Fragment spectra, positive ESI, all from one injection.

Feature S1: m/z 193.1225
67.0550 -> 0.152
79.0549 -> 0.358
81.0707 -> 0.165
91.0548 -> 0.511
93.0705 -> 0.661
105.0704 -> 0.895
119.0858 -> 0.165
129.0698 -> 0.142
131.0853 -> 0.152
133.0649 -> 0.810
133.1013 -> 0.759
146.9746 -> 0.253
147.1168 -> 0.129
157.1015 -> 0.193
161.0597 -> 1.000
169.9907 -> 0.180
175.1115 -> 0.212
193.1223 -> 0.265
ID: The ion is C12H17O2+. Collision energy 27.5.
Peak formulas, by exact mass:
  67.0550: C5H7+
  79.0549: C6H7+
  81.0707: C6H9+
  91.0548: C7H7+
  93.0705: C7H9+
  105.0704: C8H9+
  119.0858: C9H11+
  129.0698: C10H9+
  131.0853: C10H11+
  133.0649: C9H9O+
  133.1013: C10H13+
  147.1168: C11H15+
  157.1015: C12H13+
  175.1115: C12H15O+
  193.1223: precursor

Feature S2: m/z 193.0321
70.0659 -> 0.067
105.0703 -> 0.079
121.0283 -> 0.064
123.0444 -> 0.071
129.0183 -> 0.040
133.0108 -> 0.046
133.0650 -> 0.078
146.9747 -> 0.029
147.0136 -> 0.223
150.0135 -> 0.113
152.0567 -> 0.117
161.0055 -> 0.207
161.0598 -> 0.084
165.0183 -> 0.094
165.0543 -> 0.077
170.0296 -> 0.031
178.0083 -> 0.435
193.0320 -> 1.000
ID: Mass differences fit CH4O to 161.0055, C2H4O2 to 133.0108. Low-mass fragments fit 105.0703 C8H9+. Collision energy 27.5.

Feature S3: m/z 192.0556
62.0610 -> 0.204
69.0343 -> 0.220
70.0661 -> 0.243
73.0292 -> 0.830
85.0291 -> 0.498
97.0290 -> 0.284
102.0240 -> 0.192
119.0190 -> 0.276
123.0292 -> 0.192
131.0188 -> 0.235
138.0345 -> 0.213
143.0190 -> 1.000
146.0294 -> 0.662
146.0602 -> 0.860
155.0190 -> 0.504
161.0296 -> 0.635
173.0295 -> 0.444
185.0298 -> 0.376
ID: Low-mass fragments fit 97.0290 C5H5O2+, 85.0291 C4H5O2+. Collision energy 27.5.

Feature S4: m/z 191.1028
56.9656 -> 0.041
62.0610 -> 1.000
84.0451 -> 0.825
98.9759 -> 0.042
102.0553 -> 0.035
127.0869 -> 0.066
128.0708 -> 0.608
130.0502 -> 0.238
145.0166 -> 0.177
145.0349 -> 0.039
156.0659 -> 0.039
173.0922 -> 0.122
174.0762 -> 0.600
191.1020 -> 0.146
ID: [M+H]+ of C7H14N2O4; best candidate, uncertain: n5-(2-hydroxyethyl)-l-glutamine, NC(CCC(=O)NCCO)C(=O)O. Likely class: Carboxylic acids and derivatives. Collision energy 27.5.
Peak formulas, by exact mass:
  62.0610: C2H8NO+
  84.0451: C4H6NO+
  127.0869: C6H11N2O+
  128.0708: C6H10NO2+
  130.0502: C5H8NO3+
  173.0922: C7H13N2O3+
  174.0762: C7H12NO4+
  191.1020: precursor
Ranked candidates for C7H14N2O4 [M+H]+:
  n5-(2-hydroxyethyl)-l-glutamine, NC(CCC(=O)NCCO)C(=O)O 64%
  2-amino-5-(2-aminoethoxy)-5-oxopentanoic acid, NCCOC(=O)CCC(N)C(=O)O 12%
  not listed 24%

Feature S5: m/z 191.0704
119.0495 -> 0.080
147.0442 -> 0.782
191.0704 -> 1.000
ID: Ion C11H11O3+, likely [M+H]+ of C11H10O3; structure open. Collision energy 27.5.
Peak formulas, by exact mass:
  119.0495: C8H7O+
  147.0442: C9H7O2+
  191.0704: precursor

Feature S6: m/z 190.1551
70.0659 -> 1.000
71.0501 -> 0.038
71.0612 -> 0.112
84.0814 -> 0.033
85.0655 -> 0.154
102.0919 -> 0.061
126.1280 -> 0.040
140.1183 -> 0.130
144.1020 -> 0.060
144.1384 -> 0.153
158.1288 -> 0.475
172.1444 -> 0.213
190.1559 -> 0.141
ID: Ion C8H20N3O2+, likely [M+H]+ of C8H19N3O2; structure open. Collision energy 27.5.
Peak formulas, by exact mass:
  70.0659: C4H8N+
  71.0612: C3H7N2+
  85.0655: C5H9O+
  102.0919: C5H12NO+
  140.1183: C7H14N3+
  144.1020: C7H14NO2+
  158.1288: C7H16N3O+
  172.1444: C8H18N3O+
  190.1559: precursor

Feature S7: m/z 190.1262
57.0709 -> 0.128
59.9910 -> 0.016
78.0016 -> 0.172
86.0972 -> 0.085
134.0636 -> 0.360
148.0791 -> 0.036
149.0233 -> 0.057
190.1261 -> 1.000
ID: Ion C9H20NOS+, likely [M+H]+ of C9H19NOS; structure open. Collision energy 27.5.
Peak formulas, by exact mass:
  57.0709: C4H9+
  59.9910: CH2NS+
  78.0016: CH4NOS+
  86.0972: C5H12N+
  134.0636: C5H12NOS+
  148.0791: C6H14NOS+
  190.1261: precursor

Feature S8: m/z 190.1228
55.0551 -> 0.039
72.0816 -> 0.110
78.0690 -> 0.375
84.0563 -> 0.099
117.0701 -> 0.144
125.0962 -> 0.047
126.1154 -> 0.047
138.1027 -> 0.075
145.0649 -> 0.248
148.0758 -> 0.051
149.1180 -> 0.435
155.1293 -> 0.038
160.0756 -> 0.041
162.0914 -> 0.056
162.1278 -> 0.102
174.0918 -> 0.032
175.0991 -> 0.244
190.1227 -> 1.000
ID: Tentative composition C12H16NO+. Collision energy 27.5.
Peak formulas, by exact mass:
  55.0551: C4H7+
  72.0816: C4H10N+
  117.0701: C9H9+
  125.0962: C8H13O+
  145.0649: C10H9O+
  148.0758: C9H10NO+
  160.0756: C10H10NO+
  162.0914: C10H12NO+
  162.1278: C11H16N+
  174.0918: C11H12NO+
  175.0991: C11H13NO+•
  190.1227: precursor

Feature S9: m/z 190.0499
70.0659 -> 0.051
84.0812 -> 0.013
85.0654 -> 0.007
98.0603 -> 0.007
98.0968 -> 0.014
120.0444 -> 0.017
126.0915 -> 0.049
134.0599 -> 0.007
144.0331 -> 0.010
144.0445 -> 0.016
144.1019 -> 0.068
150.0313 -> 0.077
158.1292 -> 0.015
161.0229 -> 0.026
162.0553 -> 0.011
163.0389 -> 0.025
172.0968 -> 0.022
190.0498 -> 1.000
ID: Ion C10H8NO3+, likely [M+H]+ of C10H7NO3; structure open. Collision energy 27.5.

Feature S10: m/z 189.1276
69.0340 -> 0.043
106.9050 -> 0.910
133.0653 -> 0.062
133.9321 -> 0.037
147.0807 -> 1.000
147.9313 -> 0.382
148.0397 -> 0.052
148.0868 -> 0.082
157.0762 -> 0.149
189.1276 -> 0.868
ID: Tentative composition C13H17O+. Collision energy 27.5.

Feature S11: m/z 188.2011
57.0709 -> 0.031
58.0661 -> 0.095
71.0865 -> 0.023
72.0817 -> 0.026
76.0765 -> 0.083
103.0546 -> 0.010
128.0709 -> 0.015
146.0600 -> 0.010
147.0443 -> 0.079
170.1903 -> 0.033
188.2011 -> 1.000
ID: Tentative composition C11H26NO+. The call may need more than this one scan. Collision energy 27.5.
Peak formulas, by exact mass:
  57.0709: C4H9+
  58.0661: C3H8N+
  71.0865: C5H11+
  72.0817: C4H10N+
  76.0765: C3H10NO+
  170.1903: C11H24N+
  188.2011: precursor

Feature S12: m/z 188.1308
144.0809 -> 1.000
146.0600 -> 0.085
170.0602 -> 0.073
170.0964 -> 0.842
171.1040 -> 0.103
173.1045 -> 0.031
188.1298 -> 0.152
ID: Mass differences fit NH3 to 171.1040. Low-mass fragments fit 144.0809 C10H10N+. Collision energy 27.5.

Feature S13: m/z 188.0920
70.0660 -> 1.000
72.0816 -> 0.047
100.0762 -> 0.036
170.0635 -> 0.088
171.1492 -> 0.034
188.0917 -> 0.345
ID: Ion C8H14NO4+, likely [M+H]+ of C8H13NO4; structure open. Collision energy 27.5.
Peak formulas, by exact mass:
  70.0660: C4H8N+
  72.0816: C4H10N+
  188.0917: precursor

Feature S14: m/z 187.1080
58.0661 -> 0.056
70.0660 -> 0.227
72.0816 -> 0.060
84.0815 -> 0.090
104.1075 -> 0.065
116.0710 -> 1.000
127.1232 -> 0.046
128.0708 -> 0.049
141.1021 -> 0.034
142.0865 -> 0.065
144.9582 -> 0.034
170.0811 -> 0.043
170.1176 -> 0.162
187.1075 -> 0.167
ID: Ion C8H15N2O3+, likely [M+H]+ of C8H14N2O3; structure open. Likely class: Carboxylic acids and derivatives. Collision energy 27.5.
Peak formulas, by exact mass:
  58.0661: C3H8N+
  70.0660: C4H8N+
  72.0816: C4H10N+
  84.0815: C5H10N+
  104.1075: C5H14NO+
  116.0710: C5H10NO2+
  128.0708: C6H10NO2+
  142.0865: C7H12NO2+
  170.0811: C8H12NO3+
  187.1075: precursor
Ranked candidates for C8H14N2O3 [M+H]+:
  Alanyl-proline, CC(N)C(=O)N1CCCC1C(=O)O 35%
  1-[2-(methylamino)acetyl]pyrrolidine-2-carboxylic acid, CNCC(=O)N1CCCC1C(=O)O 23%
  not listed 42%

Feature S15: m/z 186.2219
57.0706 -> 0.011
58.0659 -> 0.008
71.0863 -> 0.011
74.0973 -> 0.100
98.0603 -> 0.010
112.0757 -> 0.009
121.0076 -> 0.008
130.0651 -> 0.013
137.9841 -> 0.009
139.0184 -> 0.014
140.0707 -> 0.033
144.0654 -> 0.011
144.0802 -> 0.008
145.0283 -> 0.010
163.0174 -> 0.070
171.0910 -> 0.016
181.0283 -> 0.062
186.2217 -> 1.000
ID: The ion is C12H28N+. Collision energy 27.5.

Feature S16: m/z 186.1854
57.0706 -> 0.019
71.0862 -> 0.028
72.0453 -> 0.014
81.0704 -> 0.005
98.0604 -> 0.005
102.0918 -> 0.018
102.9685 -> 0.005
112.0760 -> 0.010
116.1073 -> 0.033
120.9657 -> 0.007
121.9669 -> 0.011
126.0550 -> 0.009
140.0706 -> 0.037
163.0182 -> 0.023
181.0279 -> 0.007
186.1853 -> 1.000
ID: Ion C11H24NO+, likely [M+H]+ of C11H23NO; structure open. Collision energy 27.5.
Peak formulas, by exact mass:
  57.0706: C4H9+
  71.0862: C5H11+
  72.0453: C3H6NO+
  81.0704: C6H9+
  102.0918: C5H12NO+
  116.1073: C6H14NO+
  186.1853: precursor

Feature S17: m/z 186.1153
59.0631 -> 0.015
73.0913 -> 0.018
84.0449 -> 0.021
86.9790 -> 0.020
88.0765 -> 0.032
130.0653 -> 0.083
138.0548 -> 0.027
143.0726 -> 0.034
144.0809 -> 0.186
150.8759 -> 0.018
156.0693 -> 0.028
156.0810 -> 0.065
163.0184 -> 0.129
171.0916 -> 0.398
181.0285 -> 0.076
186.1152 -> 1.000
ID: Low-mass fragments fit 171.0916 C11H11N2+, 156.0810 C11H10N+, 144.0809 C10H10N+, 130.0653 C9H8N+. Possible markers: 130.0653 (indole methylene). Collision energy 27.5.

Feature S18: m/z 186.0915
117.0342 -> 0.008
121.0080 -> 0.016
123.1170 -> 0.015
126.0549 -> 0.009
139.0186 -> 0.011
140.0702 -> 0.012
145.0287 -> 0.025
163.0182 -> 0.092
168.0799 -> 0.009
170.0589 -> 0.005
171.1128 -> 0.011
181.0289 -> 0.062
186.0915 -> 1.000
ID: Low-mass fragments fit 123.1170 C9H15+. Collision energy 27.5.

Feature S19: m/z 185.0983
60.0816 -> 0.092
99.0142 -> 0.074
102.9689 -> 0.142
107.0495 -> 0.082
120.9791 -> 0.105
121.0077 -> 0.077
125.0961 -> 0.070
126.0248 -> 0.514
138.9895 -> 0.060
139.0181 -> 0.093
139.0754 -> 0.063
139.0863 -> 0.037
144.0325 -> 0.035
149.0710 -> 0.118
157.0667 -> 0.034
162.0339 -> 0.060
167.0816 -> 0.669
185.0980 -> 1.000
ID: Mass differences fit C3H9N to 126.0248. Low-mass fragments fit 125.0961 C8H13O+, 107.0495 C7H7O+. Collision energy 27.5.

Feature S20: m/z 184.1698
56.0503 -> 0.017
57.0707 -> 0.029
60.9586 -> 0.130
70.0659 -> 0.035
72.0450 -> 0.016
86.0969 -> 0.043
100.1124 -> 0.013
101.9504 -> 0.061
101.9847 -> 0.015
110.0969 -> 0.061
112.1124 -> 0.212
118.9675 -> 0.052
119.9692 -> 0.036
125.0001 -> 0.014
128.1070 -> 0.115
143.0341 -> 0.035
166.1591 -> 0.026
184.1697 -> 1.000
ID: Ion C11H22NO+, likely [M+H]+ of C11H21NO; structure open. Collision energy 27.5.
Peak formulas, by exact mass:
  56.0503: C3H6N+
  57.0707: C4H9+
  70.0659: C4H8N+
  72.0450: C3H6NO+
  86.0969: C5H12N+
  100.1124: C6H14N+
  110.0969: C7H12N+
  112.1124: C7H14N+
  128.1070: C7H14NO+
  166.1591: C11H20N+
  184.1697: precursor
Ranked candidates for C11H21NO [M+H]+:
  3-(dibutylamino)prop-2-enal, CCCCN(C=CC=O)CCCC 14%
  not listed 86%

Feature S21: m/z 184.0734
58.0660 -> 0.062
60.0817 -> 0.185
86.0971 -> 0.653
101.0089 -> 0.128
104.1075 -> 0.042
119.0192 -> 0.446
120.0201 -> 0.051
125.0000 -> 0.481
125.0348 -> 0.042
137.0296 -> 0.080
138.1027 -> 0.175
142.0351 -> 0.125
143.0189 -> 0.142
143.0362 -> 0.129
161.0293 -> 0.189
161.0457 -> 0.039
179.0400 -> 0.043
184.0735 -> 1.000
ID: The ion is C5H15NO4P+. Collision energy 27.5.

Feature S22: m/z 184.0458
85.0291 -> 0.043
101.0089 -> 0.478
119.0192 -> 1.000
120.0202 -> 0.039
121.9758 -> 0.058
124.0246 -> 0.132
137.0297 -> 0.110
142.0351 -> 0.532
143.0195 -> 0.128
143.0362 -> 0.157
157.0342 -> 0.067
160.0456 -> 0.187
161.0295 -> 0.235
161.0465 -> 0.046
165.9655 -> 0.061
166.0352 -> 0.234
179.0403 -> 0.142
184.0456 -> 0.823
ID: Reads as magnesium adduct ion (MgC6H10NO4+). Collision energy 27.5.

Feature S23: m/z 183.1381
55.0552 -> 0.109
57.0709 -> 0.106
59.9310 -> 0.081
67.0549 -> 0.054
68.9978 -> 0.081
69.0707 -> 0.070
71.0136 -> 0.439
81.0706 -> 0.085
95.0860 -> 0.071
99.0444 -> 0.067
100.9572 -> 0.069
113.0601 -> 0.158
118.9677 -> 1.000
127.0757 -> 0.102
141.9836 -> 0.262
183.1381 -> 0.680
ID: Tentative composition C11H19O2+. Collision energy 27.5.

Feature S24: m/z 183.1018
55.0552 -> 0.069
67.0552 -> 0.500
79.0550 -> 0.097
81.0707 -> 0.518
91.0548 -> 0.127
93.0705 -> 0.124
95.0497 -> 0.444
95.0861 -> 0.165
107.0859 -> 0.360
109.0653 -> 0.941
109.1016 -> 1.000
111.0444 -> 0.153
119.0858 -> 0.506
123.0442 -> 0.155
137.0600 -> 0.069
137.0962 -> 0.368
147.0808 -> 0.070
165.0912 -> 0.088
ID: Ion C10H15O3+, likely [M+H]+ of C10H14O3; structure open. Collision energy 27.5.
Peak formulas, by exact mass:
  55.0552: C4H7+
  67.0552: C5H7+
  79.0550: C6H7+
  81.0707: C6H9+
  91.0548: C7H7+
  93.0705: C7H9+
  95.0497: C6H7O+
  95.0861: C7H11+
  107.0859: C8H11+
  109.0653: C7H9O+
  109.1016: C8H13+
  111.0444: C6H7O2+
  119.0858: C9H11+
  123.0442: C7H7O2+
  137.0600: C8H9O2+
  137.0962: C9H13O+
  147.0808: C10H11O+
  165.0912: C10H13O2+

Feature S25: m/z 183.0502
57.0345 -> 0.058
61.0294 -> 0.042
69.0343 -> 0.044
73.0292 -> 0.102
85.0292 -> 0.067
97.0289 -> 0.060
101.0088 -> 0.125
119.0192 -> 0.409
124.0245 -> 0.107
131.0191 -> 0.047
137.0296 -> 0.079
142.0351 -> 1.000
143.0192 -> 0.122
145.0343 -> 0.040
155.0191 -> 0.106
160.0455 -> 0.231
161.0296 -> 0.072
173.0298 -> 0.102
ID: Mass differences fit C2H4 to 155.0191. Collision energy 27.5.

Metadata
Species named by the depositors: Selaginella moellendorffii
Mass spectrometer: Q Exactive
Title: Reference metabolome of Selaginella moellendorffii, several tissues, redundant spectra removed
